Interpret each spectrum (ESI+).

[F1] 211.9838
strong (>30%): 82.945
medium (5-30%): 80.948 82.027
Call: Likely inorganic or metal-containing ion. (p = 0.80). Eluted at 0.2 min.

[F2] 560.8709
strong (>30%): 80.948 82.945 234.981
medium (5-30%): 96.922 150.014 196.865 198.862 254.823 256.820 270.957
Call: Likely inorganic or metal-containing ion. (p = 0.80). Eluted at 0.2 min.

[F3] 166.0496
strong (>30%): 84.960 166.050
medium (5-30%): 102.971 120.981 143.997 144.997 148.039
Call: Reads as calcium adduct ion (CaC2H12N3O3+). (p = 0.59). Eluted at 0.4 min.

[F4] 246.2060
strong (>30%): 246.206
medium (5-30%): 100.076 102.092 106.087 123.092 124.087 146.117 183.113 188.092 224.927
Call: The ion is C13H28NO3+. Eluted at 0.4 min.

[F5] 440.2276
strong (>30%): 58.066 [C3H8N+]
medium (5-30%): 80.948 90.977 133.065 [C9H9O+] 158.964 204.778 422.218 [C22H32NO7+ (loss of H2O)] 427.381 440.228 [C22H34NO8+ precursor]
weak (<5%): 169.894
Call: [M+H]+ of C22H33NO8; a weak lead is CN(C)CC(c1ccc(OC2OC(C(=O)O)C(O)C(O)C2O)cc1)C1(O)CCCCC1 or something close to it. Class: Organooxygen compounds. This scan alone may not settle the call. (p = 0.62). Eluted at 1.4 min.
Possible structures for C22H33NO8 [M+H]+ (probability): CN(C)CC(c1ccc(OC2OC(C(=O)O)C(O)C(O)C2O)cc1)C1(O)CCCCC1 62% | not listed 38%

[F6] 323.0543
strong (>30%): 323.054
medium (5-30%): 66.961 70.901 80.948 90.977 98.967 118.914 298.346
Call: Likely inorganic or metal-containing ion. (p = 0.65). Eluted at 2.3 min.

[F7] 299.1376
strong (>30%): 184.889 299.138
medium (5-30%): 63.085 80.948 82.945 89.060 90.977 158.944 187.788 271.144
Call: The ion is C17H19N2O3+. This scan alone may not settle the call. Eluted at 7.3 min.

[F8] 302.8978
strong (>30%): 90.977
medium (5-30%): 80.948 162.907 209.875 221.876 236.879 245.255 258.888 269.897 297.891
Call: Likely inorganic or metal-containing ion. (p = 0.80). Eluted at 8.2 min.

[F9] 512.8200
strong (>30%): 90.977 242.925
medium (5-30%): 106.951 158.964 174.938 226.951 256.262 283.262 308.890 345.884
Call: Likely inorganic or metal-containing ion. (p = 0.80). Eluted at 8.3 min.

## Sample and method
Organism or sample type: Homo sapiens
Mass spectrometer: Q Exactive
Material: blood plasma
Study: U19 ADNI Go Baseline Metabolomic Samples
